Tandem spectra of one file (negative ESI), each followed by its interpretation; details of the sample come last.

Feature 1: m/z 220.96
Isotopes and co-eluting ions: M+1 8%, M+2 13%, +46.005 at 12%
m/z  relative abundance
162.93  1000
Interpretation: The ion is C8H5Cl2O3-. What was isolated is the M+2 isotope of that ion. Elutes at 13.1 min. CE 35.

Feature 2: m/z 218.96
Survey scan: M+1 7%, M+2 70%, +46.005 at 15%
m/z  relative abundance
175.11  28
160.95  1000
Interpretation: The ion is C8H5Cl2O3-. A better scan would help confirm this. Elutes at 13.1 min. CE 35.

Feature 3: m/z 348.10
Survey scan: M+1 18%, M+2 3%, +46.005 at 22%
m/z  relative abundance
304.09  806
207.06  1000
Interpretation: Tentatively Ampicillin, CC1(C)SC2C(NC(=O)C(N)c3ccccc3)C(=O)N2C1C(=O)O or a related isomer (C16H19N3O4S, [M-H]-). Elutes at 13.1 min. CE 35.
Possible structures for C16H19N3O4S [M-H]- (probability): Ampicillin, CC1(C)SC2C(NC(=O)C(N)c3ccccc3)C(=O)N2C1C(=O)O: 49%; Penicillin T, CC1(C)SC2C(NC(=O)Cc3ccc(N)cc3)C(=O)N2C1C(=O)O: 7%; none of these: 44%

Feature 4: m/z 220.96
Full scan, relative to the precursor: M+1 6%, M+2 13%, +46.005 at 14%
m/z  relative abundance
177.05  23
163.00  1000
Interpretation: Tentative composition C8H5Cl2O3-. What was isolated is the M+2 isotope of that ion. Elutes at 13.1 min. CE 35.

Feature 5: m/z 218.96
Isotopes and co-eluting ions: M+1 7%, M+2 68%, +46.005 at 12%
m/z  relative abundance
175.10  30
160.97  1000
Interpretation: Tentative composition C8H5Cl2O3-. Elutes at 13.1 min. CE 35.

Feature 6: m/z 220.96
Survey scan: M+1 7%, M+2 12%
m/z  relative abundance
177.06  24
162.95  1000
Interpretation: The ion is C8H5Cl2O3-. What was isolated is the M+2 isotope of that ion. Elutes at 13.1 min. CE 35.

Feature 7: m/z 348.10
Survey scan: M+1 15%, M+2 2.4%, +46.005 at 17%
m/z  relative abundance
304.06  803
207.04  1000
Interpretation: [M-H]- of C16H19N3O4S; probably Ampicillin, CC1(C)SC2C(NC(=O)C(N)c3ccccc3)C(=O)N2C1C(=O)O or a near isomer. A better scan would help confirm this. Elutes at 13.2 min. CE 35.
Possible structures for C16H19N3O4S [M-H]- (probability): Ampicillin, CC1(C)SC2C(NC(=O)C(N)c3ccccc3)C(=O)N2C1C(=O)O: 16%; Penicillin T, CC1(C)SC2C(NC(=O)Cc3ccc(N)cc3)C(=O)N2C1C(=O)O: 3%; none of these: 81%

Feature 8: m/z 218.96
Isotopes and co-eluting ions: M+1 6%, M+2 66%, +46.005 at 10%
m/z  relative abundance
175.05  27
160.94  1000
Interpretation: Tentative composition C8H5Cl2O3-. A better scan would help confirm this. Elutes at 13.2 min. CE 35.

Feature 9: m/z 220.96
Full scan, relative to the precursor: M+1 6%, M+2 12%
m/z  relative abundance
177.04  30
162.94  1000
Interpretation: [M-H]- of C8H6Cl2O3; best candidate, uncertain: 2,4-Dichlorophenoxyacetic acid, O=C(O)COc1ccc(Cl)cc1Cl. What was isolated is the M+2 isotope of that ion. Elutes at 13.2 min. CE 35.

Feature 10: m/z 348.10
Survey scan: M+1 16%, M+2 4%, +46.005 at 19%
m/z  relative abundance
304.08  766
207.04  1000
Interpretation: Tentative composition C16H18N3O4S-. A better scan would help confirm this. Elutes at 13.2 min. CE 35.

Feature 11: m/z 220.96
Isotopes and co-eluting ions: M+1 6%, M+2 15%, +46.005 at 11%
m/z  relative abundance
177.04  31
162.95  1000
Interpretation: The ion is C8H5Cl2O3-. What was isolated is the M+2 isotope of that ion. Elutes at 13.2 min. CE 35.

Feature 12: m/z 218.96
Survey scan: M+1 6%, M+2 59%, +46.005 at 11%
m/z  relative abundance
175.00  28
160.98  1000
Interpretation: Tentative composition C8H5Cl2O3-. Elutes at 13.2 min. CE 35.

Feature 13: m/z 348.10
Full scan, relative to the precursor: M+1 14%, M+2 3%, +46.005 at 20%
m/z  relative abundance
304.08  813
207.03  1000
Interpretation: [M-H]- of C16H19N3O4S; probably Ampicillin, CC1(C)SC2C(NC(=O)C(N)c3ccccc3)C(=O)N2C1C(=O)O or a near isomer. A better scan would help confirm this. Elutes at 13.2 min. CE 35.
Possible structures for C16H19N3O4S [M-H]- (probability): Ampicillin, CC1(C)SC2C(NC(=O)C(N)c3ccccc3)C(=O)N2C1C(=O)O: 16%; Penicillin T, CC1(C)SC2C(NC(=O)Cc3ccc(N)cc3)C(=O)N2C1C(=O)O: 3%; none of these: 81%

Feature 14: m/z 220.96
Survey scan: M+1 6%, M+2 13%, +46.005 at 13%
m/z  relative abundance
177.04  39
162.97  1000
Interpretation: [M-H]- of C8H6Cl2O3; best candidate, uncertain: 2,4-Dichlorophenoxyacetic acid, O=C(O)COc1ccc(Cl)cc1Cl. What was isolated is the M+2 isotope of that ion. Elutes at 13.2 min. CE 35.

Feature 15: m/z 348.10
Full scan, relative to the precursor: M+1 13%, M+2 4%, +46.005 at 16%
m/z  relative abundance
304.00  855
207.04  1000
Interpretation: [M-H]- of C16H19N3O4S; probably Ampicillin, CC1(C)SC2C(NC(=O)C(N)c3ccccc3)C(=O)N2C1C(=O)O or a near isomer. A better scan would help confirm this. Elutes at 13.3 min. CE 35.
Possible structures for C16H19N3O4S [M-H]- (probability): Ampicillin, CC1(C)SC2C(NC(=O)C(N)c3ccccc3)C(=O)N2C1C(=O)O: 16%; Penicillin T, CC1(C)SC2C(NC(=O)Cc3ccc(N)cc3)C(=O)N2C1C(=O)O: 3%; none of these: 81%

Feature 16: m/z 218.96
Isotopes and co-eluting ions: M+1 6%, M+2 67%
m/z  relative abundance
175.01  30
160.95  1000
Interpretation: The ion is C8H5Cl2O3-. Elutes at 13.3 min. CE 35.

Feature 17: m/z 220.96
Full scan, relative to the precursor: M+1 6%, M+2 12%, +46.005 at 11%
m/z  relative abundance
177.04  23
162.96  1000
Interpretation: The ion is C8H5Cl2O3-. What was isolated is the M+2 isotope of that ion. Elutes at 13.3 min. CE 35.

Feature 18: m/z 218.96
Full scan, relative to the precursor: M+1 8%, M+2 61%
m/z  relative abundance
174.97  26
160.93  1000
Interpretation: C8H5Cl2O3-; most likely C8H6Cl2O3 as [M-H]-. No structure assigned. Elutes at 13.3 min. CE 35.

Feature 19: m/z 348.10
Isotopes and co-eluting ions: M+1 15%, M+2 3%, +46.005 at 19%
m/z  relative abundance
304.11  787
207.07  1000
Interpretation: [M-H]- of C16H19N3O4S; probably Ampicillin, CC1(C)SC2C(NC(=O)C(N)c3ccccc3)C(=O)N2C1C(=O)O or a near isomer. A better scan would help confirm this. Elutes at 13.3 min. CE 35.
Possible structures for C16H19N3O4S [M-H]- (probability): Ampicillin, CC1(C)SC2C(NC(=O)C(N)c3ccccc3)C(=O)N2C1C(=O)O: 16%; Penicillin T, CC1(C)SC2C(NC(=O)Cc3ccc(N)cc3)C(=O)N2C1C(=O)O: 3%; none of these: 81%

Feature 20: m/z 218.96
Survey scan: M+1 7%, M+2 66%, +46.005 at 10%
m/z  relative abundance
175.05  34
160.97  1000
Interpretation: Tentative composition C8H5Cl2O3-. Elutes at 13.3 min. CE 35.

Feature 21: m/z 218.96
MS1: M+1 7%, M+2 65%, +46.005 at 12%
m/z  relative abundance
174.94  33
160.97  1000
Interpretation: Tentative composition C8H5Cl2O3-. Elutes at 13.3 min. CE 35.

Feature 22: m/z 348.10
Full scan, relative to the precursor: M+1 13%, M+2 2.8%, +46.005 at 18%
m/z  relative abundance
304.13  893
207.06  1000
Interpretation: Tentative composition C16H18N3O4S-. A better scan would help confirm this. Elutes at 13.3 min. CE 35.

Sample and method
Listed for the study as a whole: Jatropha curcas, blank sample
Mass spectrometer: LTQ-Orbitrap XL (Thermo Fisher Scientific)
This injection: isolate: KDRI2022_SE15_JC0004; dev stage: stage 4; tissue: fruit
Title: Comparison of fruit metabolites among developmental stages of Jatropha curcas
